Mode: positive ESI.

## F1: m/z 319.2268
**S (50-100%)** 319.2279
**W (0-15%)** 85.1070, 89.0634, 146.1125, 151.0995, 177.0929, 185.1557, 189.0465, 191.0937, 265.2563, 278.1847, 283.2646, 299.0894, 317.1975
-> Composition C18H32NaO3+; not identified further. This ion alone may not settle the call. Elutes at 390 s.

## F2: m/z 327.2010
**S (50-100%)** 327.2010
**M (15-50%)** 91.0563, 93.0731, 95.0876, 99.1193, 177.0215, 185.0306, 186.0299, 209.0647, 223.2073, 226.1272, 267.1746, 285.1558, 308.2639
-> Ion formula probably C14H31O8+. This spectrum alone may not be enough to confirm it. Much of the strong signal is not assigned to this ion. Elutes at 375 s.

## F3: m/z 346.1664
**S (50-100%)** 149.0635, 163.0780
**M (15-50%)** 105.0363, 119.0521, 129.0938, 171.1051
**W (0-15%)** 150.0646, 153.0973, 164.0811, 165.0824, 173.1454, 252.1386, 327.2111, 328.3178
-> Composition C19H24NO5+; not identified further. A better scan would help confirm this. Much of the strong signal is not assigned to this ion. Elutes at 345 s.

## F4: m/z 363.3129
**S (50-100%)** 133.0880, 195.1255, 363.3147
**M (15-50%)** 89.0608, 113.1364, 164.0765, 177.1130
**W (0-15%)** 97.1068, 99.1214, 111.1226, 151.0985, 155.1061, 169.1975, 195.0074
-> [M+H]+ of C20H42O5; a weak lead is 3,6,9,12-Tetraoxatetracosan-1-ol, CCCCCCCCCCCCOCCOCCOCCOCCO or something close to it. Class: Organooxygen compounds. Estimated probability 0.57. Elutes at 388 s.
Structure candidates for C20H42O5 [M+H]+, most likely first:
  3,6,9,12-Tetraoxatetracosan-1-ol, CCCCCCCCCCCCOCCOCCOCCOCCO 0.21
  2-[2-[2-[2-(3-methylundecoxy)ethoxy]ethoxy]ethoxy]ethanol, CCCCCCCCC(C)CCOCCOCCOCCOCCO 0.04
  other 0.75
Peak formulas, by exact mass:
  363.3147 C20H43O5+ (precursor)
  195.1255 C8H19O5+
  169.1975 C12H25+
  151.0985 C6H15O4+

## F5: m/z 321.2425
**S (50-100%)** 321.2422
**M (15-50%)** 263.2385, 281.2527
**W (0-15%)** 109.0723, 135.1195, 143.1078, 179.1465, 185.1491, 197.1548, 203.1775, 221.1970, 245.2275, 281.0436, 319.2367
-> Candidate ion formulas, none certain: C20H33O3+ 0.25. Small ions: 135.1195 C10H15+. Elutes at 373 s.

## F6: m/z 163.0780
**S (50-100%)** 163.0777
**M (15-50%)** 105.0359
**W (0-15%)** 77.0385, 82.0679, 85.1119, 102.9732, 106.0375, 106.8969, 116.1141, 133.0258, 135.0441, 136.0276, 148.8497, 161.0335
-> Composition C10H11O2+; not identified further. A better scan would help confirm this. Estimated probability 0.96. Elutes at 359 s.
Structure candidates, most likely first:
  Allyl benzoate, C=CCOC(=O)c1ccccc1 as [M+H]+ 0.14
  Benzoylacetone, CC(=O)CC(=O)c1ccccc1 as [M+H]+ 0.06
  2-phenyl-1,3-dioxan-2-ol, OC1(c2ccccc2)OCCCO1 as [M+H-H2O]+ 0.03
  other 0.77
Peak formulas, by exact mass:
  163.0777 C10H11O2+ (precursor)
  135.0441 C8H7O2+ loss of C2H4
  105.0359 C7H5O+ loss of C3H6O
  77.0385 C6H5+ loss of C4H6O2

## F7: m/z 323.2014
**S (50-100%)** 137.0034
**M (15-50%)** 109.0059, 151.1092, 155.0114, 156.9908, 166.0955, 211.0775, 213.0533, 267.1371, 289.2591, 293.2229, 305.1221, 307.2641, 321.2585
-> Ion formula probably C15H32O5P+. A better scan would help confirm this. Much of the strong signal is not assigned to this ion. Elutes at 354 s.

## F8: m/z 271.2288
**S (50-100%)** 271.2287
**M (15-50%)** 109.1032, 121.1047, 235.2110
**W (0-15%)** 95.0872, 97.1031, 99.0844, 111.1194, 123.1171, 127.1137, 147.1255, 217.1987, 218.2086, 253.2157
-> Ion formula probably C16H31O3+. Elutes at 359 s.

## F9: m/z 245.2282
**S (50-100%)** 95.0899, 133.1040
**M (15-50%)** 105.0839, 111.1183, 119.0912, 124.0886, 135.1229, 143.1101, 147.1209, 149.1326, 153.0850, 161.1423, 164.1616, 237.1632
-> Small ions: 111.1183 C8H15+. Elutes at 375 s.

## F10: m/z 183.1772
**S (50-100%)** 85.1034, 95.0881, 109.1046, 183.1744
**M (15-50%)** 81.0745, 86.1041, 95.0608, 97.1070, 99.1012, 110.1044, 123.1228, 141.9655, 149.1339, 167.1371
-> Composition C12H23O+; not identified further. A better scan would help confirm this. Much of the strong signal is not assigned to this ion. Elutes at 378 s.

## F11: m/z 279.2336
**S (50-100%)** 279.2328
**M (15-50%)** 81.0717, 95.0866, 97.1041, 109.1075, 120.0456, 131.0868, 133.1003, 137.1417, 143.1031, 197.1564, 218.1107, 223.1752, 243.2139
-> Ion formula probably C18H31O2+. Elutes at 352 s.

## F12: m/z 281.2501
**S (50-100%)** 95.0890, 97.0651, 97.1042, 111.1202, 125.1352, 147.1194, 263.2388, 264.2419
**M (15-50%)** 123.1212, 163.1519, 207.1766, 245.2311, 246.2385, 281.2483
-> Composition C18H33O2+; not identified further. Much of the strong signal is not assigned to this ion. Elutes at 408 s.

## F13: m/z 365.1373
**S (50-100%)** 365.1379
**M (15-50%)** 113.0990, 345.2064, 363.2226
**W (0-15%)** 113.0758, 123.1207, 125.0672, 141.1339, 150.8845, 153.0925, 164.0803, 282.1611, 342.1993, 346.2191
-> Composition C20H22NaO5+; not identified further. This ion alone may not settle the call. Elutes at 352 s.

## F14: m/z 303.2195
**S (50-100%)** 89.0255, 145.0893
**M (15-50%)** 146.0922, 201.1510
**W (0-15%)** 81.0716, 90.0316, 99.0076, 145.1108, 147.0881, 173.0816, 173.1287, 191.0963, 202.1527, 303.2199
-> Composition C16H31O5+; not identified further. A better scan would help confirm this. Much of the strong signal is not assigned to this ion. Elutes at 404 s.

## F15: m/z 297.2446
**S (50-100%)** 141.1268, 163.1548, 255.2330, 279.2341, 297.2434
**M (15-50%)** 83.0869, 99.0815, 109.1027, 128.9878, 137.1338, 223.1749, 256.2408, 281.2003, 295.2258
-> Composition C18H33O3+; not identified further. Elutes at 347 s.

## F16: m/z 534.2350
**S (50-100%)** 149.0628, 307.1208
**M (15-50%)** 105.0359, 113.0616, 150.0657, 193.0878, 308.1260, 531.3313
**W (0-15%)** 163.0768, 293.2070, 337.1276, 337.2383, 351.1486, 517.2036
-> Ion C27H36NO10+, likely [M+NH4]+ of C27H32O10; structure open. Class: Benzene and substituted derivatives. A better scan would help confirm this. Estimated probability 0.91. Elutes at 350 s.
Structure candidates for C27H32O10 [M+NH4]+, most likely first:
  O=C(CCCC(=O)OCCOCCOC(=O)c1ccccc1)OCCOCCOC(=O)c1ccccc1 (in silico) 0.18
  other 0.82
Peak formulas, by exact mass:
  351.1486 C18H23O7+
  337.1276 C17H21O7+
  307.1208 C16H19O6+
  193.0878 C11H13O3+
  163.0768 C10H11O2+
  113.0616 C6H9O2+
  105.0359 C7H5O+

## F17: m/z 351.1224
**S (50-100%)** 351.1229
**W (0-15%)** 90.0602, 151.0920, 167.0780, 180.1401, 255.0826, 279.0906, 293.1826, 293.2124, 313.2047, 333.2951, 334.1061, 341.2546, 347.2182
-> Composition C19H20NaO5+; not identified further. This ion alone may not settle the call. Elutes at 345 s.

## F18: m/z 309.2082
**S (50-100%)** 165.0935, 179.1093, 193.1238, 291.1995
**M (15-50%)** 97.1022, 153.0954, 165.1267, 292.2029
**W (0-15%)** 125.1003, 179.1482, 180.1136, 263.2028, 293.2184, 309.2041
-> Tentatively the lipid FA 18:4;O2 (C18H28O4, [M+H]+). Estimated probability 0.56. Elutes at 349 s.
Peak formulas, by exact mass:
  291.1995 C18H27O3+ loss of H2O
  263.2028 C17H27O2+ loss of CH2O2
  193.1238 C12H17O2+
  179.1093 C11H15O2+
  165.0935 C10H13O2+
  97.1022 C7H13+

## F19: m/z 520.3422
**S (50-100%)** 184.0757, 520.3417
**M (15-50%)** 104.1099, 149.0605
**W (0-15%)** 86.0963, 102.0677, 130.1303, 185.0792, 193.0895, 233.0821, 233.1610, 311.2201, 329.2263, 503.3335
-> Tentatively the lipid LPC 18:2 (C26H50NO7P, [M+H]+). Estimated probability 0.57. Elutes at 351 s.
Peak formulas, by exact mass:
  520.3417 C26H51NO7P+ (precursor)
  329.2263 C18H34O3P+
  149.0605 C9H9O2+
  86.0963 C5H12N+

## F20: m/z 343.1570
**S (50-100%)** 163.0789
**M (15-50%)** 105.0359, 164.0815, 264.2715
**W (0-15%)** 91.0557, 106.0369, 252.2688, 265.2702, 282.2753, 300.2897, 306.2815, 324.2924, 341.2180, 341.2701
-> Ion formula probably C20H23O5+. A better scan would help confirm this. Much of the strong signal is not assigned to this ion. Elutes at 389 s.

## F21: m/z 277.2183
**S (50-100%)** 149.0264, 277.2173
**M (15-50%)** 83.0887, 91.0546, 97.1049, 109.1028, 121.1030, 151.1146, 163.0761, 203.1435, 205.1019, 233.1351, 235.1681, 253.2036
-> Ion formula probably C18H29O2+. Much of the strong signal is not assigned to this ion. Elutes at 374 s.

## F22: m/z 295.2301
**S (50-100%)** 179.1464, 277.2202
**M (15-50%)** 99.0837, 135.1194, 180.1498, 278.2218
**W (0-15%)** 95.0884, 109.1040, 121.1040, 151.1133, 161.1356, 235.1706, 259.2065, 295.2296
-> Tentatively the lipid FA 18:3;O (C18H30O3, [M+H]+). Estimated probability 0.52. Elutes at 365 s.
Peak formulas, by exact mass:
  295.2296 C18H31O3+ (precursor)
  277.2202 C18H29O2+ loss of H2O
  259.2065 C18H27O+ loss of 2 H2O
  235.1706 C15H23O2+ loss of C3H8O
  179.1464 C12H19O+
  161.1356 C12H17+
  151.1133 C10H15O+
  135.1194 C10H15+

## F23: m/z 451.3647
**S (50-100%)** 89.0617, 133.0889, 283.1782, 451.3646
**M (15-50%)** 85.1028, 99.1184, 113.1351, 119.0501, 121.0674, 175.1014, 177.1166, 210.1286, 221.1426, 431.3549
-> Ion C24H51O7+, likely [M+H]+ of C24H50O7; structure open. Class: Organooxygen compounds. Estimated probability 0.90. Elutes at 388 s.
Structure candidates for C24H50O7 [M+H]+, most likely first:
  Hexaethylene glycol monododecyl ether, CCCCCCCCCCCCOCCOCCOCCOCCOCCOCCO 0.46
  other 0.54
Peak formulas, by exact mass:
  451.3646 C24H51O7+ (precursor)
  283.1782 C12H27O7+
  221.1426 C10H21O5+
  121.0674 C8H9O+
  119.0501 C8H7O+
  113.1351 C8H17+
  99.1184 C7H15+
  85.1028 C6H13+

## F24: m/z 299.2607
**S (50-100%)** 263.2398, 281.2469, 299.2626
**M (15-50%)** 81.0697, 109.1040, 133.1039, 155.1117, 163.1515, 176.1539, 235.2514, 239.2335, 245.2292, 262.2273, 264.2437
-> Composition C18H35O3+; not identified further. Much of the strong signal is not assigned to this ion. Elutes at 409 s.

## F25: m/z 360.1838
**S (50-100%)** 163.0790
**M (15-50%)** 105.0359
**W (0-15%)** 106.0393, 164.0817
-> Ion formula probably C20H26NO5+. A better scan would help confirm this. Much of the strong signal is not assigned to this ion. Elutes at 356 s.

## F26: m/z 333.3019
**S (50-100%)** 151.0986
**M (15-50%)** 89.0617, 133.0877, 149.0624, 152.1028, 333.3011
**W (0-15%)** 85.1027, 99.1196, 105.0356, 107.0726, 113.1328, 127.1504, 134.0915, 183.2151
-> [M+H]+ of C19H40O4; a weak lead is 2-[2-(2-tridecoxyethoxy)ethoxy]ethanol, CCCCCCCCCCCCCOCCOCCOCCO or something close to it. Class: Organooxygen compounds. Estimated probability 0.51. Elutes at 410 s.
Structure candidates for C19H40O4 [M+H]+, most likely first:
  2-[2-(2-tridecoxyethoxy)ethoxy]ethanol, CCCCCCCCCCCCCOCCOCCOCCO 0.41
  other 0.59
Peak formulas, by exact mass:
  333.3011 C19H41O4+ (precursor)
  151.0986 C6H15O4+
  127.1504 C9H19+
  113.1328 C8H17+
  107.0726 C4H11O3+
  85.1027 C6H13+

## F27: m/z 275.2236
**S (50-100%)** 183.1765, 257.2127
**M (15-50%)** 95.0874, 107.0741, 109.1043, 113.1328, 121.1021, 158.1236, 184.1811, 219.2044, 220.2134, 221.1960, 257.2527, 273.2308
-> [M+H]+ of MG 12:0, C15H30O4. Much of the strong signal is not assigned to this ion. Elutes at 346 s.

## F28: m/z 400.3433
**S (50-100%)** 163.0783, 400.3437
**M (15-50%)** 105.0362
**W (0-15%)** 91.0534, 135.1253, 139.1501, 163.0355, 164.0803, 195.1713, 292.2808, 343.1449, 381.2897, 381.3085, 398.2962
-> Ion formula probably C23H46NO4+. Class: Fatty Acyls. Estimated probability 0.66. Elutes at 373 s.
Peak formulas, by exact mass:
  400.3437 C23H46NO4+ (precursor)
  163.0783 C10H11O2+
  139.1501 C10H19+
  91.0534 C7H7+

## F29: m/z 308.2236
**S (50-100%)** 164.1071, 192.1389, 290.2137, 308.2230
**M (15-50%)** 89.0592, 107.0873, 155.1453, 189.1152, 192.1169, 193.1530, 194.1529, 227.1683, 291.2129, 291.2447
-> Ion formula probably C18H30NO3+. Elutes at 344 s.

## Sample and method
Source: Homo sapiens
MS platform: maXis
Study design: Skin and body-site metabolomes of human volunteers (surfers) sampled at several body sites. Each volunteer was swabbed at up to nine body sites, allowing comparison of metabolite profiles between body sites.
Preparation in this study: Swab samples, reversed-phase C18 column, positive ion mode LC-MS on a maXis qTOF instrument.
Method: C18 column, positive mode, maXis
Material: swab, mouth
Study: Surferbiome Morocco
Keywords: surferbiome, americangut
Repository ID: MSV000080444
